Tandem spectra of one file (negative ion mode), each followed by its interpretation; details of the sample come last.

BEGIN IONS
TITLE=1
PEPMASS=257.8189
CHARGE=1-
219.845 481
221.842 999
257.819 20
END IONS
Reads as inorganic or metal-containing ion. Confidence 0.80. RT = 485 s Energy setting: 30.

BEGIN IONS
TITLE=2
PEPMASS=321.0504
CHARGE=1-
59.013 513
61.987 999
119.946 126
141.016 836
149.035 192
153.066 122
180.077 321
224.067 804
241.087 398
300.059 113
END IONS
No formula scored well. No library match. RT = 487 s Energy setting: 30.

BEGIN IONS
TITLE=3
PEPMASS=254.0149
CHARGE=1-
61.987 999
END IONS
Formula candidates: C7H12NO5S2- (score 0.14, explains 68%). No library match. RT = 487 s Energy setting: 30.

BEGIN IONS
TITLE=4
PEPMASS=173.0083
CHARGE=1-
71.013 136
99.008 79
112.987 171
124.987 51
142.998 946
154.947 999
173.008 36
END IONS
Composition C6H5O6-; not identified further. Likely class: Lactones. Confidence 1.00. RT = 488 s Energy setting: 30.
Peaks:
  71.013 C3H3O2-
  99.008 C4H3O3- (loss of C2H2O3)
  112.987 C4HO4- (loss of C2H4O2)
  142.998 C5H3O5- (loss of CH2O)
  173.008 precursor

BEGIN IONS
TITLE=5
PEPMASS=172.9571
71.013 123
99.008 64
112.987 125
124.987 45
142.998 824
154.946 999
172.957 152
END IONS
Reads as inorganic or metal-containing ion. Confidence 0.80. The spectrum may be mixed. RT = 489 s Energy setting: 30.

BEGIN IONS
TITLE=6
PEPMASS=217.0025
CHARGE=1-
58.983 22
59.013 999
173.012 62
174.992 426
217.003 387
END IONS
Precursor loses C2H2O to 174.992. Formula candidates: C4H11O6P2- (score 0.16, explains 87%). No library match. RT = 543 s Energy setting: 30.

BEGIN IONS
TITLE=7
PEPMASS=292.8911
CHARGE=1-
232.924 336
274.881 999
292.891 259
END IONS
Reads as inorganic or metal-containing ion. A better scan would help confirm this. Confidence 0.78. RT = 580 s Energy setting: 30.

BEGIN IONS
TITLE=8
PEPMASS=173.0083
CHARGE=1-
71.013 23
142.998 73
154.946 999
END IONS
Composition C6H5O6-; not identified further. A better scan would help confirm this. Much of the strong signal is not assigned to this ion. The spectrum may be mixed. RT = 586 s Energy setting: 30.

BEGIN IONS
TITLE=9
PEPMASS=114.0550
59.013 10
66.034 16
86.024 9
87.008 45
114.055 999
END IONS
Ion C5H8NO2-, likely [M-H]- of C5H9NO2; structure open. RT = 589 s Energy setting: 30.

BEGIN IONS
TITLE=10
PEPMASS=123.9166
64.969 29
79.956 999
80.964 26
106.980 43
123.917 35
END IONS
Reads as inorganic or metal-containing ion. Confidence 0.80. The spectrum may be mixed. RT = 603 s Energy setting: 30.

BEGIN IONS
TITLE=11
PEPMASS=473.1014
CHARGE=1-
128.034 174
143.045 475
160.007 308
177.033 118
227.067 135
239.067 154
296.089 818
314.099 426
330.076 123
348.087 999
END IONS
No formula scored well. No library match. RT = 609 s Energy setting: 30.

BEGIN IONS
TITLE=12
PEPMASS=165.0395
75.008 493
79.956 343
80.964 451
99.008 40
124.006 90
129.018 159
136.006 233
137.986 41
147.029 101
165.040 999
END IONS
Ion formula probably C5H9O6-. RT = 609 s Energy setting: 30.

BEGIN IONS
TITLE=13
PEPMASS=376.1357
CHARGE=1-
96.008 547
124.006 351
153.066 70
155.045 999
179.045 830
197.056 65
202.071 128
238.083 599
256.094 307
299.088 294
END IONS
Ion C14H22N3O9-, likely [M+HCOO]- of C13H21N3O7; structure open. Another ion of the same compound would help confirm this. Confidence 0.86. RT = 619 s Energy setting: 30.
Peaks:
  96.008 C4H2NO2-
  153.066 C7H9N2O2-
  155.045 C6H7N2O3-
  179.045 C8H7N2O3-
  197.056 C8H9N2O4-
  202.071 C8H12NO5-
  238.083 C12H14O5-•
  256.094 C12H16O6-•

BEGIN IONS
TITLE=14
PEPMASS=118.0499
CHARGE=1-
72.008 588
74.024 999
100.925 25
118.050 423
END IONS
Precursor loses C2H6O to 72.008. No formula scored well. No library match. RT = 621 s Energy setting: 30.

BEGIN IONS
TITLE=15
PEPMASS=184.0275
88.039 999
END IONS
Formula candidates: C4H10NO5S- (score 0.77, explains 92%). The first would be C4H11NO5S as [M-H]-. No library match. RT = 623 s Energy setting: 30.

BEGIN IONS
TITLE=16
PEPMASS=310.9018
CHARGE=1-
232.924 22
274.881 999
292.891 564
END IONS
Formula candidates: C5H5Cl2O9S- (score 0.11, explains 88%). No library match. RT = 630 s Energy setting: 30.

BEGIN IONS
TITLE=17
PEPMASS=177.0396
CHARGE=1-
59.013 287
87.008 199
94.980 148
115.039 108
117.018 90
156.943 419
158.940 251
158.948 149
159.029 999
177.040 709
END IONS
Ion formula probably C6H9O6-. Another ion of the same compound would help confirm this. Confidence 0.87. RT = 636 s Energy setting: 30.
Peaks:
  59.013 C2H3O2-
  87.008 C3H3O3- (loss of C3H6O3)
  115.039 C5H7O3- (loss of CH2O3)
  117.018 C4H5O4- (loss of C2H4O2)
  159.029 C6H7O5- (loss of H2O)
  177.040 precursor

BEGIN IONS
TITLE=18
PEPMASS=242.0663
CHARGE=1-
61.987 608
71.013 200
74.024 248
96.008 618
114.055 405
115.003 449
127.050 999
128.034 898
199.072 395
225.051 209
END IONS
Ion formula probably C10H12NO6-. Confidence 0.52. The spectrum may be mixed. RT = 637 s Energy setting: 30.
Peaks:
  71.013 C3H3O2-
  74.024 C2H4NO2-
  96.008 C4H2NO2-
  114.055 C5H8NO2-
  115.003 C4H3O4-
  128.034 C5H6NO3-

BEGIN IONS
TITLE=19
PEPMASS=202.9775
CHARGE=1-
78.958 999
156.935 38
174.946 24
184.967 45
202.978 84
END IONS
Reads as inorganic or metal-containing ion. Confidence 0.65. RT = 639 s Energy setting: 30.

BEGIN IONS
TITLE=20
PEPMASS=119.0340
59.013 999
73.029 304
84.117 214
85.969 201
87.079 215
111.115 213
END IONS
The ion at 59.013 would be the monomer if this is a proton-bound dimer. Precursor loses CH2O2 to 73.029, C2H4O2 to 59.013. No formula scored well. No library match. RT = 640 s Energy setting: 30.

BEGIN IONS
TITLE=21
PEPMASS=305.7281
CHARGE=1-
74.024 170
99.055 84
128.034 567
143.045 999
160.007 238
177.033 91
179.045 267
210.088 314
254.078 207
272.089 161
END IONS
No formula scored well. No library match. The spectrum may be mixed. RT = 641 s Energy setting: 30.

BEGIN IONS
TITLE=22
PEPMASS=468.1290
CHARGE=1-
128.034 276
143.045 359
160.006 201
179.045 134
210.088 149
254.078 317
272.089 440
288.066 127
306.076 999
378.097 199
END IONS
Ion C16H26N3O11S-, likely [M-H]- of C16H27N3O11S; structure open. Likely class: Carboxylic acids and derivatives. Confidence 0.85. RT = 642 s Energy setting: 30.
Peaks:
  128.034 C5H6NO3-
  143.045 C5H7N2O3-
  160.006 C5H6NO3S-
  179.045 C8H7N2O3-
  210.088 C9H12N3O3-
  254.078 C12H14O6-•
  272.089 C12H16O7-•
  288.066 C6H14N3O10-
  306.076 C6H16N3O11-
  378.097 C15H22O9S-•

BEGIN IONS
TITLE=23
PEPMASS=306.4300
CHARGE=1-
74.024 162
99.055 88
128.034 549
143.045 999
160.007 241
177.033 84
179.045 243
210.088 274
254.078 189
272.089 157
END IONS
No formula scored well. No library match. The spectrum may be mixed. RT = 643 s Energy setting: 30.

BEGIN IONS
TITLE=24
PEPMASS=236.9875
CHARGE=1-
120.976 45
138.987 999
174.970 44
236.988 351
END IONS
Reads as inorganic or metal-containing ion. Confidence 0.80. RT = 646 s Energy setting: 30.

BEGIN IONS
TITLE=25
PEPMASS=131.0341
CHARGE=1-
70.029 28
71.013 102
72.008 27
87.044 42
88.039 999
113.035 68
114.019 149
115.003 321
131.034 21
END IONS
Composition C5H7O4-; not identified further. Much of the strong signal is not assigned to this ion. The spectrum may be mixed. RT = 653 s Energy setting: 30.

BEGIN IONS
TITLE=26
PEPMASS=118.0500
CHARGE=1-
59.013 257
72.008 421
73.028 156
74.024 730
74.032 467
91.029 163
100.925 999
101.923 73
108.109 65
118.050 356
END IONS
Ion C4H8NO3-, likely [M-H]- of C4H9NO3; structure open. The spectrum may be mixed. RT = 662 s Energy setting: 30.

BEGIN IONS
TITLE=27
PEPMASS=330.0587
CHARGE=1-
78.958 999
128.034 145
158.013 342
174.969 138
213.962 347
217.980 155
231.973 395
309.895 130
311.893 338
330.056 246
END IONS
Reads as inorganic or metal-containing ion. Confidence 0.65. RT = 671 s Energy setting: 30.

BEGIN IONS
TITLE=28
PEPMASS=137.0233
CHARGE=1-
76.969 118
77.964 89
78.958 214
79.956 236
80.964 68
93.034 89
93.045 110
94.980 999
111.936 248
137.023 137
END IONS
Reads as inorganic or metal-containing ion. Confidence 0.80. The spectrum may be mixed. RT = 673 s Energy setting: 30.

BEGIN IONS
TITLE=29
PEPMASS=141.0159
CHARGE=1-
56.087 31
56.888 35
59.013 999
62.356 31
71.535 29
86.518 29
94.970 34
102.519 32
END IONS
Composition CH5N2O6-; not identified further. May be an in-source fragment. Much of the strong signal is not assigned to this ion. RT = 675 s Energy setting: 30.

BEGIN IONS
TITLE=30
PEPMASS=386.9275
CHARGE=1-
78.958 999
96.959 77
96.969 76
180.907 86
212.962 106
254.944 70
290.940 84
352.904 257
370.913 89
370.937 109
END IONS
Reads as inorganic or metal-containing ion. Confidence 0.80. RT = 677 s Energy setting: 30.

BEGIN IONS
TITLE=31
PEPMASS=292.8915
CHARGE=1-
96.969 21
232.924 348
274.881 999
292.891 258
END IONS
Reads as inorganic or metal-containing ion. Confidence 0.80. RT = 708 s Energy setting: 30.

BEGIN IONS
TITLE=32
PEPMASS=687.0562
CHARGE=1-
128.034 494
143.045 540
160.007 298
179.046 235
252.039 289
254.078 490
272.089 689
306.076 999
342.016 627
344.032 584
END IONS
No formula scored well. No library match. RT = 711 s Energy setting: 30.

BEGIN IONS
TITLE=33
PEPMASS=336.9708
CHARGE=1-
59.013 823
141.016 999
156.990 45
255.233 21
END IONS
Likely salt cluster ion: C8H12O8NaK2-. Confidence 0.82. RT = 717 s Energy setting: 30.

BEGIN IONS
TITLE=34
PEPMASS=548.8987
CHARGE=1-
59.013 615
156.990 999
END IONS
Likely salt cluster ion: C6H8O14F6P2Na3-. Confidence 0.90. RT = 718 s Energy setting: 30.

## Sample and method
Source: Mus musculus
MS platform: Thermo Q Exactive HF-X Orbitrap
Preparation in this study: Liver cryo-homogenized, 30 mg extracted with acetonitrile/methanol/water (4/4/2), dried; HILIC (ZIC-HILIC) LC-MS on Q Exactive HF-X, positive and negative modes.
Method: HILIC negative mode
Genotype: wild type
Treatment: fed (control)
Material: Liver
Extract: acetonitrile/methanol/water 4/4/2
Dataset: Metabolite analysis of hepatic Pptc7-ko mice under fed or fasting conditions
